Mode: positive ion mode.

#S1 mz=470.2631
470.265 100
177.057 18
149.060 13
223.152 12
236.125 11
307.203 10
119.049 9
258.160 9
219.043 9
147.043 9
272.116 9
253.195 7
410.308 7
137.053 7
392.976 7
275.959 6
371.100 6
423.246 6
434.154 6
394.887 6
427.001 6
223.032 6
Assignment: Ion formula probably C26H36N3O5+. This scan alone may not settle the call. Confidence 0.78. RT 155 s.
Peak formulas, by exact mass: 119.049 C8H7O+; 149.060 C9H9O2+; 236.125 C8H18N3O5+; 253.195 C19H25+; 258.160 C15H20N3O+; 307.203 C17H27N2O3+; 470.265 C26H36N3O5+ (precursor)

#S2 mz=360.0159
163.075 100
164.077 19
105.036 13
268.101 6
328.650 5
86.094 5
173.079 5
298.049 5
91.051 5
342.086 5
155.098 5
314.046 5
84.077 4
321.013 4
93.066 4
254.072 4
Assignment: Formula: undetermined. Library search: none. RT 156 s.

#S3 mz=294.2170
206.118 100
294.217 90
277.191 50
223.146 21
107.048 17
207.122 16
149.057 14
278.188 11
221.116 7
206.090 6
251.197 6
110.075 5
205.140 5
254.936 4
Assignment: Ion formula probably C16H28N3O2+. This scan alone may not settle the call. Confidence 0.71. RT 158 s.
Peak formulas, by exact mass: 206.118 C12H16NO2+ loss of C4H12N2; 277.191 C16H25N2O2+ loss of NH3; 278.188 C15H24N3O2+ loss of CH4; 294.217 C16H28N3O2+ (precursor)

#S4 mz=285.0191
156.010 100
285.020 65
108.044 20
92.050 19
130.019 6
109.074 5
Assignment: [M+H]+ of C10H9ClN4O2S, probably Sulfachloropyridazine, Nc1ccc(S(=O)(=O)Nc2ccc(Cl)nn2)cc1. Likely class: Benzene and substituted derivatives. Confidence 0.87. RT 150 s.
Possible structures for C10H9ClN4O2S [M+H]+ (probability): Sulfachloropyridazine, Nc1ccc(S(=O)(=O)Nc2ccc(Cl)nn2)cc1 87%; Sulfaclozine, Nc1ccc(S(=O)(=O)Nc2cncc(Cl)n2)cc1 4%; not listed 9%
Peak formulas, by exact mass: 92.050 C6H6N+ (*c1ccc(N)cc1); 108.044 C6H6NO+; 285.020 C10H10ClN4O2S+ (precursor)

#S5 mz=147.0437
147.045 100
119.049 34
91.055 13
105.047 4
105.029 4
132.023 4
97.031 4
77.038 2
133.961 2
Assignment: Ion formula probably C9H7O2+. This scan alone may not settle the call. Confidence 0.77. RT 158 s.
Peak formulas, by exact mass: 77.038 C6H5+ loss of C3H2O2; 91.055 C7H7+ loss of C2O2; 119.049 C8H7O+ loss of CO; 147.045 C9H7O2+ (precursor)

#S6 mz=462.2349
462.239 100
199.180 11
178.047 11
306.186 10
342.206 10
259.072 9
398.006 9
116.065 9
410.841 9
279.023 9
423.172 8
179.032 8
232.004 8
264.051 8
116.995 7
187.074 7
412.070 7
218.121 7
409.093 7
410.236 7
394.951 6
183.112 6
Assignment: Ion formula probably C25H33N3NaO4+. This ion alone may not settle the call. Confidence 0.87. RT 157 s.
Peak formulas, by exact mass: 178.047 C7H9NNaO3+; 179.032 C7H8NaO4+; 183.112 C9H15N2O2+; 187.074 C10H12NaO2+; 199.180 C11H23N2O+; 306.186 C21H24NO+; 462.239 C25H33N3NaO4+ (precursor)

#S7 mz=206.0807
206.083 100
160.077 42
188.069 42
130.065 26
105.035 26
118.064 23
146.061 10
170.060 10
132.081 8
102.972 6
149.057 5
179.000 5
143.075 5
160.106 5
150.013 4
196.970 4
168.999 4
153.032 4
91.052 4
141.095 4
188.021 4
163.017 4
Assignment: [M+H]+ of C11H11NO3, probably Indolelactic acid, O=C(O)C(O)Cc1c[nH]c2ccccc12. Likely class: Indoles and derivatives. Confidence 0.85. RT 153 s.
Possible structures for C11H11NO3 [M+H]+ (probability): Indolelactic acid, O=C(O)C(O)Cc1c[nH]c2ccccc12 85%; not listed 15%
Peak formulas, by exact mass: 118.064 C8H8N+ (*c1c[nH]c2ccccc12); 130.065 C9H8N+ indolylmethyl (quinolinium); 132.081 C9H10N+ (*Cc1c[nH]c2ccccc12); 146.061 C9H8NO+ loss of C2H4O2; 160.077 C10H10NO+ loss of CH2O2; 170.060 C11H8NO+ loss of 2 H2O; 188.069 C11H10NO2+ loss of H2O; 206.083 C11H12NO3+ (precursor)

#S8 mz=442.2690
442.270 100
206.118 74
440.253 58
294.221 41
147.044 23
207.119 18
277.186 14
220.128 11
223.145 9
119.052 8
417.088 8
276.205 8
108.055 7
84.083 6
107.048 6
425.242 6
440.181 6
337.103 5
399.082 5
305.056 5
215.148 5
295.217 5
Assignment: Ion formula probably C25H36N3O4+. This scan alone may not settle the call. Confidence 0.78. RT 154 s.
Peak formulas, by exact mass: 108.055 C5H6N3+; 147.044 C9H7O2+; 206.118 C12H16NO2+; 220.128 C8H18N3O4+; 223.145 C12H19N2O2+; 294.221 C21H28N+; 295.217 C20H27N2+; 425.242 C25H33N2O4+ loss of NH3; 442.270 C25H36N3O4+ (precursor)

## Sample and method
Sample origin: Homo sapiens
Acquired on: impact
Method: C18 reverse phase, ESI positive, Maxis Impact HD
Time: day 2
Clinical group: healthy
Material: feces
Extract: ethanol-water (9:1)
Data set: Malawi Legume Study
Tags: Stool, metabolomics
